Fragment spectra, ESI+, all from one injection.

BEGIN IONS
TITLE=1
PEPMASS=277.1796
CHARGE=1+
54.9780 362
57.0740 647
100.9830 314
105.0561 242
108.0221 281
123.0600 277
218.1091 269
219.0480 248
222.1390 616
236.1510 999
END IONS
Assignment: Formula: undetermined. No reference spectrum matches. tR 43.0 min.

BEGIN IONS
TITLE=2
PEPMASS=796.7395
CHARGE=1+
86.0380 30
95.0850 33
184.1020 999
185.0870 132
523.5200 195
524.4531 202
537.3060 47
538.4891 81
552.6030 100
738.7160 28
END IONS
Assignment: Tentative composition C49H98NO6+. Much of the strong signal is not assigned to this ion. tR 43.0 min.

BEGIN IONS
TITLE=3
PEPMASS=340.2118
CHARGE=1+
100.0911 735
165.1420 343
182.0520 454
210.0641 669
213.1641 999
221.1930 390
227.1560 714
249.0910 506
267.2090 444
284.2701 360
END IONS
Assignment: Tentative composition C18H30NO5+. tR 43.0 min.

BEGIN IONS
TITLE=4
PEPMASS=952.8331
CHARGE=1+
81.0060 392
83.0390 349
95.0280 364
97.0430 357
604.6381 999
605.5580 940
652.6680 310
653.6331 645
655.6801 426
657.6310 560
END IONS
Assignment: The ion is C61H110NO6+. tR 43.0 min.

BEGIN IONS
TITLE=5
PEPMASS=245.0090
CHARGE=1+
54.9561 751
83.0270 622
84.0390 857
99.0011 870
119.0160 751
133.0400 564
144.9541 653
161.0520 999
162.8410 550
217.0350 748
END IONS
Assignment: Formula: undetermined. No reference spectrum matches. tR 43.0 min.

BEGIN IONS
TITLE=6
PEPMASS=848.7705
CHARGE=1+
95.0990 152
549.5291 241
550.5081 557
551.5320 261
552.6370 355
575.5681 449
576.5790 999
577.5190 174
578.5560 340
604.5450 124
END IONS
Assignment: Tentative composition C53H102NO6+. tR 43.0 min.

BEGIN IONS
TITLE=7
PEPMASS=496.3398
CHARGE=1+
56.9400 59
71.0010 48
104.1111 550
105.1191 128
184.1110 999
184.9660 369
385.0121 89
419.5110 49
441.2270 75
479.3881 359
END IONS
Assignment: Tentative composition C24H51NO7P+. Much of the strong signal is not assigned to this ion. tR 43.0 min.

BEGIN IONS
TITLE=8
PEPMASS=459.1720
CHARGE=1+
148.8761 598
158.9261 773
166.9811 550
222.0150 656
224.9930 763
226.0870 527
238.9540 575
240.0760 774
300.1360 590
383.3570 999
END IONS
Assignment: Formula: undetermined. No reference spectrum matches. tR 43.0 min.

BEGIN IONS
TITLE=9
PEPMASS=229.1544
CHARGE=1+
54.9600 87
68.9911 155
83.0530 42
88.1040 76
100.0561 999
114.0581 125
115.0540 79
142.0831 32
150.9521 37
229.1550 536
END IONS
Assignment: Tentative composition C11H21N2O3+. This scan alone may not settle the call. Much of the strong signal is not assigned to this ion. tR 43.0 min.

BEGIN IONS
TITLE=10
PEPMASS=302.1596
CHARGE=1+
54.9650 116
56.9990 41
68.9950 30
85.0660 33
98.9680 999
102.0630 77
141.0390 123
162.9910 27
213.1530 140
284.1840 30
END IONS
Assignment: The ion is C14H24NO6+. This scan alone may not settle the call. Much of the strong signal is not assigned to this ion. tR 43.0 min.

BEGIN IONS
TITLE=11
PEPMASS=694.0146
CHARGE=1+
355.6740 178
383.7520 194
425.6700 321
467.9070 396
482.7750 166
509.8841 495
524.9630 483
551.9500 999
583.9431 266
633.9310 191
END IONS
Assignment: Reads as inorganic or metal-containing ion. tR 43.0 min.

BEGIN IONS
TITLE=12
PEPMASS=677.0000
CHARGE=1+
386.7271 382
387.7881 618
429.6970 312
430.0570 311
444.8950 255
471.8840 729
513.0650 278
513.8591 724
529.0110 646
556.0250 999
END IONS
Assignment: Reads as inorganic or metal-containing ion. This scan alone may not settle the call. tR 43.0 min.

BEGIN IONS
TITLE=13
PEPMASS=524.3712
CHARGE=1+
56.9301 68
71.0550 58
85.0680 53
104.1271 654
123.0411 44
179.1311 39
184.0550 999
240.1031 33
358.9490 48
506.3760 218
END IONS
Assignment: The ion is C26H55NO7P+. This scan alone may not settle the call. Much of the strong signal is not assigned to this ion. tR 43.0 min.

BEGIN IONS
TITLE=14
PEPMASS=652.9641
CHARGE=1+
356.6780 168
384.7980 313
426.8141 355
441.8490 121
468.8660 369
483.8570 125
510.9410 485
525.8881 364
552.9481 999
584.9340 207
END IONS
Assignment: Reads as inorganic or metal-containing ion. tR 43.0 min.

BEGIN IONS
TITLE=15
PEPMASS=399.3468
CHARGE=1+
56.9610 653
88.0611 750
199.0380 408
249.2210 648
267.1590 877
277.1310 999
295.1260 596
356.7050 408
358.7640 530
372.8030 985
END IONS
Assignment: Tentative composition C24H47O4+. Much of the strong signal is not assigned to this ion. tR 43.0 min.

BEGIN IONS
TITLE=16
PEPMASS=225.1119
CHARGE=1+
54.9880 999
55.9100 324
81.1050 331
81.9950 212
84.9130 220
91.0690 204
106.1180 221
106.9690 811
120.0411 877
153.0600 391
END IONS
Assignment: The ion is C12H17O4+. This scan alone may not settle the call. Much of the strong signal is not assigned to this ion. tR 43.0 min.

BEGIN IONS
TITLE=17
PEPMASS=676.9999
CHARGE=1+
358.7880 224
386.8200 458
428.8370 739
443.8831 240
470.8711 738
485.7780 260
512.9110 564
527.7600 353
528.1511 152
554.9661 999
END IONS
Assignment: Reads as inorganic or metal-containing ion. tR 43.0 min.

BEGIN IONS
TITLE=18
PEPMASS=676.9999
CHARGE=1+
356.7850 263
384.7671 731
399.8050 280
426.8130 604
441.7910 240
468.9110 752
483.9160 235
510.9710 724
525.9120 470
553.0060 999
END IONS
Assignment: Reads as inorganic or metal-containing ion. tR 43.0 min.

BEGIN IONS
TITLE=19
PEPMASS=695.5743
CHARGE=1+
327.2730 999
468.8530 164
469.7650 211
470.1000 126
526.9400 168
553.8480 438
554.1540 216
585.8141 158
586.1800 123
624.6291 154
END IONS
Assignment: Tentative composition C47H76NaO2+. Another ion of the same compound would help confirm this. tR 43.0 min.

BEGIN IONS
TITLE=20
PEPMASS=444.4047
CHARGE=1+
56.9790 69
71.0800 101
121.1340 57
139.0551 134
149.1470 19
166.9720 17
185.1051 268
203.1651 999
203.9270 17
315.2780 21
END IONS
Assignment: Tentative composition C26H54NO4+. This scan alone may not settle the call. tR 43.0 min.

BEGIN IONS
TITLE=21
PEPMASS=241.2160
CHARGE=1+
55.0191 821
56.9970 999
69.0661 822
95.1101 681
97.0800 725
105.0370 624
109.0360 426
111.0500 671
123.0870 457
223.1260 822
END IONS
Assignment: Tentative composition C15H29O2+. Much of the strong signal is not assigned to this ion. tR 43.0 min.

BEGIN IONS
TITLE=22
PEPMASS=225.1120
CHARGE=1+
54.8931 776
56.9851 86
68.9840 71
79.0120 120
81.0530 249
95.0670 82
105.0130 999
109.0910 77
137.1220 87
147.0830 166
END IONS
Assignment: The ion is C12H17O4+. This scan alone may not settle the call. tR 43.0 min.

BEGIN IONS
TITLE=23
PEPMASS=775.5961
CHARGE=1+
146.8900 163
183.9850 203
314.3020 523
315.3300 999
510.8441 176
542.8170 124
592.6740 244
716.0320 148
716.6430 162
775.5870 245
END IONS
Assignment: Tentative composition C42H84N2O8P+. This scan alone may not settle the call. Much of the strong signal is not assigned to this ion. tR 43.0 min.

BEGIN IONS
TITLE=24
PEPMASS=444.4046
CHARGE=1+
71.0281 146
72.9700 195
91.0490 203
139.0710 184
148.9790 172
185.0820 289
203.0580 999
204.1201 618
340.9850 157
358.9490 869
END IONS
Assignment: Tentative composition C26H54NO4+. Much of the strong signal is not assigned to this ion. tR 43.0 min.

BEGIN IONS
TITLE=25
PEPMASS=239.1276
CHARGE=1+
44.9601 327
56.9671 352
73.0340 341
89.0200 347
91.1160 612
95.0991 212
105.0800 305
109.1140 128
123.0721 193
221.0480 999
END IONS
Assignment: Formula: undetermined. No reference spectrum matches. tR 43.0 min.

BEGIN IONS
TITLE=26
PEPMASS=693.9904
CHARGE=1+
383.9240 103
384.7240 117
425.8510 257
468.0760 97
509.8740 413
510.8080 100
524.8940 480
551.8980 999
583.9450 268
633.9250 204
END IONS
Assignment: Reads as inorganic or metal-containing ion. tR 43.0 min.

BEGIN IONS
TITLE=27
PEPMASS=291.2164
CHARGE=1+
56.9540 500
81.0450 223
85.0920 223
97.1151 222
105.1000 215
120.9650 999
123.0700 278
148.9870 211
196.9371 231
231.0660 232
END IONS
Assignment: Formula: undetermined. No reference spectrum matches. tR 43.0 min.

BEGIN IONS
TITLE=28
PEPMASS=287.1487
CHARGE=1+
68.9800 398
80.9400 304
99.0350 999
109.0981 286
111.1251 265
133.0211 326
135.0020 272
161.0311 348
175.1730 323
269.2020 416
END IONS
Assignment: Formula: undetermined. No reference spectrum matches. tR 43.0 min.

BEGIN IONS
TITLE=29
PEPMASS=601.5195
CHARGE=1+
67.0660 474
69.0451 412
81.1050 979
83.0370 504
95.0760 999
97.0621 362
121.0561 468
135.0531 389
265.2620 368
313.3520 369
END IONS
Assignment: Tentative composition C39H69O4+. tR 43.0 min.

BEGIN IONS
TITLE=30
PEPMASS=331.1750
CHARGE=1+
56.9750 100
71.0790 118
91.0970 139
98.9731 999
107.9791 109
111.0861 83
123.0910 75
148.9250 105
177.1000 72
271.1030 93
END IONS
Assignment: Formula: undetermined. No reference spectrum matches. tR 43.0 min.

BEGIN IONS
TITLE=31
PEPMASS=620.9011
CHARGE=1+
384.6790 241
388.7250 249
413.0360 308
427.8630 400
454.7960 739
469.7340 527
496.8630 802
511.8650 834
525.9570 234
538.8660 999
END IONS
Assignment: Reads as inorganic or metal-containing ion. tR 43.0 min.

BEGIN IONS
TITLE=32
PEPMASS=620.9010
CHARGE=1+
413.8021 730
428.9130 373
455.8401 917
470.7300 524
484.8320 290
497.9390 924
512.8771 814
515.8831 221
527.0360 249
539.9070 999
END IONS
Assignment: Reads as inorganic or metal-containing ion. tR 43.0 min.

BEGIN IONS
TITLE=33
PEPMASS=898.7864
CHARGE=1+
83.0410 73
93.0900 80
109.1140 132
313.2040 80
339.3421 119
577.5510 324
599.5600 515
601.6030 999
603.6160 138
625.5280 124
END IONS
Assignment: Tentative composition C57H104NO6+. tR 43.0 min.

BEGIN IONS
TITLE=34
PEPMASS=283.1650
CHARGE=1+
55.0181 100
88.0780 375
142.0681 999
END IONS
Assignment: Tentative composition C14H23N2O4+. This scan alone may not settle the call. Much of the strong signal is not assigned to this ion. tR 43.0 min.

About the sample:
Sample origin: Homo sapiens
Mass spectrometer: Orbitrap Eclipse
Study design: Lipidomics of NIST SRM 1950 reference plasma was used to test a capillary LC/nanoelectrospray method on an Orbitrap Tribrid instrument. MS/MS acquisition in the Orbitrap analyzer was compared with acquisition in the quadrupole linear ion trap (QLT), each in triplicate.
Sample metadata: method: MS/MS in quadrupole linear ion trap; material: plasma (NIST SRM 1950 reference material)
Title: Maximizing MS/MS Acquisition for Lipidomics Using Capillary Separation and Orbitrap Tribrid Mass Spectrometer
